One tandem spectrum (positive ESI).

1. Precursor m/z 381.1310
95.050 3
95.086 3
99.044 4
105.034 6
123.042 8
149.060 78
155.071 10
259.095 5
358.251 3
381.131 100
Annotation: [M+Na]+ of C20H22O6; best candidate, uncertain: Triethylene glycol dibenzoate, O=C(OCCOCCOCCOC(=O)c1ccccc1)c1ccccc1. Class: Benzene and substituted derivatives. Confidence 0.70. Retention time: 297 s.
Candidates for C20H22O6 [M+Na]+, with the chance of each: Triethylene glycol dibenzoate, O=C(OCCOCCOCCOC(=O)c1ccccc1)c1ccccc1, p=70%; other, p=30%

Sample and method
Source: Homo sapiens
MS platform: Q Exactive
Preparation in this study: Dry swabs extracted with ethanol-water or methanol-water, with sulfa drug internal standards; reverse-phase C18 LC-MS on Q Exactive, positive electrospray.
Time: day 25
Material: feces swab
Clinical group: Staphylococcus aureus device infection
Extract: ethanol-water (9:1)
Treatment: bacteriophage therapy with antibiotics
Method: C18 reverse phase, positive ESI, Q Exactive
Data set: Bacteriophage
Accession: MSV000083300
